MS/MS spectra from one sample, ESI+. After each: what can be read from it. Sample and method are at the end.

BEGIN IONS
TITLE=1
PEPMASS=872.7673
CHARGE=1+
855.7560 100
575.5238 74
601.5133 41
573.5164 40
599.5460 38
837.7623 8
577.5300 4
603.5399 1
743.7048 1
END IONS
Ion formula probably C55H102NO6+. Observed at 27.2 min.

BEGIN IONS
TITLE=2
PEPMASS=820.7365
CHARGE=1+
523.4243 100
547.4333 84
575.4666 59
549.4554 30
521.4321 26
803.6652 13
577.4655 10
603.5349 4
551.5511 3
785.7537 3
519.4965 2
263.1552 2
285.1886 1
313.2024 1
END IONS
Ion formula probably C51H98NO6+. Much of the strong signal is not assigned to this ion. Observed at 27.3 min.

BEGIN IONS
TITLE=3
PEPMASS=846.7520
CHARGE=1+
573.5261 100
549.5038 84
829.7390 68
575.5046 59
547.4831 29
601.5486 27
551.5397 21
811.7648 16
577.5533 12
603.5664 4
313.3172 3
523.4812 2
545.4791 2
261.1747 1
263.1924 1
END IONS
Ion formula probably C53H100NO6+. Observed at 27.3 min.

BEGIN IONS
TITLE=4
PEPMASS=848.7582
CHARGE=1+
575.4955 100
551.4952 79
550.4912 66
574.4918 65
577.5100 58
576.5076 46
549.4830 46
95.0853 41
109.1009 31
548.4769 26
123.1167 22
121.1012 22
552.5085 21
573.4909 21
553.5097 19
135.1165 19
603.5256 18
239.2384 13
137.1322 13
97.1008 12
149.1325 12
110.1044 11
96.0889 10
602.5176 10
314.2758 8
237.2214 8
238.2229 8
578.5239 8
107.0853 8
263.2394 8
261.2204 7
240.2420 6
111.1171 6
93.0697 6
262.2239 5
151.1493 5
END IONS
Ion formula probably C53H100NO6+. What was isolated is the M+2 isotope of that ion. Observed at 27.3 min.

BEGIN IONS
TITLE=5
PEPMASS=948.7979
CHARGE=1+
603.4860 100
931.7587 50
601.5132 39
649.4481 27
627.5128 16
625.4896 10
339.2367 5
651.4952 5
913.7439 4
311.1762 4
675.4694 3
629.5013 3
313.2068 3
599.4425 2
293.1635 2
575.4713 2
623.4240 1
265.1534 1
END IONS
Ion formula probably C61H106NO6+. Observed at 27.4 min.

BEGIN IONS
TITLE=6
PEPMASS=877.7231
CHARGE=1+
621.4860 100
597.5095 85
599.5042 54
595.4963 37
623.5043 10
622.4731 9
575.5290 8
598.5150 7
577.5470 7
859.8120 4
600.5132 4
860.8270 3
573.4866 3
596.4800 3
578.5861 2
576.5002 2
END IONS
Ion formula probably C55H98NaO6+. A better scan would help confirm this. Observed at 27.4 min.
Fragment ions: 597.5095 C36H69O6+ | 599.5042 C39H67O4+ | 621.4860 C39H66NaO4+ | 623.5043 C41H67O4+

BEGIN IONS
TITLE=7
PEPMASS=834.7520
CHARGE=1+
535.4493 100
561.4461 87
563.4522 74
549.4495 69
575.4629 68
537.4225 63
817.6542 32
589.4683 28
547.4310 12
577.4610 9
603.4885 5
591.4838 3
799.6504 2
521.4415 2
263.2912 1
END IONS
Ion formula probably C52H100NO6+. A better scan would help confirm this. Much of the strong signal is not assigned to this ion. Observed at 27.4 min.

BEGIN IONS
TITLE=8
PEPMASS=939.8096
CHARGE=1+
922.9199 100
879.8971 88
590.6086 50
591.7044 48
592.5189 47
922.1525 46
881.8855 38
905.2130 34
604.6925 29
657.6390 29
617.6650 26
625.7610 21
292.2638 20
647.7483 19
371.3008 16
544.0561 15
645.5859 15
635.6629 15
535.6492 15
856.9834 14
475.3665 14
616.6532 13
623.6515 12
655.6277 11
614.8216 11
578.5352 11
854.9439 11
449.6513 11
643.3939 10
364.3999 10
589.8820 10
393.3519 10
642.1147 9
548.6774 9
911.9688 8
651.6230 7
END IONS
Ion formula probably C59H107N2O6+. This ion alone may not settle the call. Observed at 27.4 min.

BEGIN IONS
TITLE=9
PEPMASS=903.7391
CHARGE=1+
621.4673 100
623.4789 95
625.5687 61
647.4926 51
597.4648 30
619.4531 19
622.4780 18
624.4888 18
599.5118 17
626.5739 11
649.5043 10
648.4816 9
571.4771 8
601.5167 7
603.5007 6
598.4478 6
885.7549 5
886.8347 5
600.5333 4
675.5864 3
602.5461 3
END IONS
Ion formula probably C57H100NaO6+. A better scan would help confirm this. Observed at 27.5 min.

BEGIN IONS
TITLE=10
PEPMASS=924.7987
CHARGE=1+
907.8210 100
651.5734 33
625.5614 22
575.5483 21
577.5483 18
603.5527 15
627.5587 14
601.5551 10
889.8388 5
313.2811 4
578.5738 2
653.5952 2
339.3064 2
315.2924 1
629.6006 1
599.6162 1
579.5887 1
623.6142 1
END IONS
Ion formula probably C59H106NO6+. Observed at 27.5 min.

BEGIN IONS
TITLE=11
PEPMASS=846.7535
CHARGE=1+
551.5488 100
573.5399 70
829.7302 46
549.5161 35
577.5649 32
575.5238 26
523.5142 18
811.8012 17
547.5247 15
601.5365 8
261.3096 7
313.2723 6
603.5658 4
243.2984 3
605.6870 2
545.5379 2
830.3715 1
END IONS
Ion formula probably C53H100NO6+. Observed at 27.5 min.

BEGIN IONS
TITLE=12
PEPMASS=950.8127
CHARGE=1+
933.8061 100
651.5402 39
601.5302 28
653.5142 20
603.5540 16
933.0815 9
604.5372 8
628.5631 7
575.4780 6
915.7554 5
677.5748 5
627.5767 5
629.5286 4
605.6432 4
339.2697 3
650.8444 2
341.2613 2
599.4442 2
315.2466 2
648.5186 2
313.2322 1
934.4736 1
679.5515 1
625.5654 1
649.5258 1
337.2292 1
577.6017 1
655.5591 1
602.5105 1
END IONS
Ion formula probably C61H108NO6+. Observed at 27.5 min.

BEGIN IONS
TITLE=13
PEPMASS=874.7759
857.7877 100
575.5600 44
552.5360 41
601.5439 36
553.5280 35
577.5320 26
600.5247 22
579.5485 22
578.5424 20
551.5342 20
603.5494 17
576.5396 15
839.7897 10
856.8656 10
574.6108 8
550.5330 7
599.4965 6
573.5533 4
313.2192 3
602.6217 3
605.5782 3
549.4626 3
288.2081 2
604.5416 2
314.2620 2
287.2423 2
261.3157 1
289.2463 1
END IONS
Ion formula probably C55H102NO6+. What was isolated is the M+2 isotope of that ion. Observed at 27.5 min.

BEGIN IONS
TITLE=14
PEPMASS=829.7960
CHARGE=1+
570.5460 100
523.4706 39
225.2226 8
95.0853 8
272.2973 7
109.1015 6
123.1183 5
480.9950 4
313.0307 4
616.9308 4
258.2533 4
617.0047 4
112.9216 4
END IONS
Small ions: 109.1015 C8H13+, 95.0853 C7H11+. Formula: undetermined. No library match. Observed at 27.6 min.

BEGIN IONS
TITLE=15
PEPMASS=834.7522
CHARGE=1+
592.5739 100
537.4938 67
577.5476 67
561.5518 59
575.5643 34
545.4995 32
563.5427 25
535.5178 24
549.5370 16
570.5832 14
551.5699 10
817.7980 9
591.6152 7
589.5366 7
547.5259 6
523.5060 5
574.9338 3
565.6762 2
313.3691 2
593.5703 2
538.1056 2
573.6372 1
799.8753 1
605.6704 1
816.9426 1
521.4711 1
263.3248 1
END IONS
Ion formula probably C52H100NO6+. Observed at 27.6 min.

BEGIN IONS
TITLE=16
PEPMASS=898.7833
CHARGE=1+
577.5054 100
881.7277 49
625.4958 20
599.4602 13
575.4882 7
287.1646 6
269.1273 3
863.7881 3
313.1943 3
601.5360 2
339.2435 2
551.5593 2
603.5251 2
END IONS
Ion formula probably C57H104NO6+. Class: Glycerolipids. Observed at 27.6 min.
Fragment ions: 287.1646 C18H23O3+ | 577.5054 C36H67NO4+•

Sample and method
MS platform: LTQ Velos ETD
Method: LC-MS/MS lipidomics positive mode
Run type: pooled QC
Study: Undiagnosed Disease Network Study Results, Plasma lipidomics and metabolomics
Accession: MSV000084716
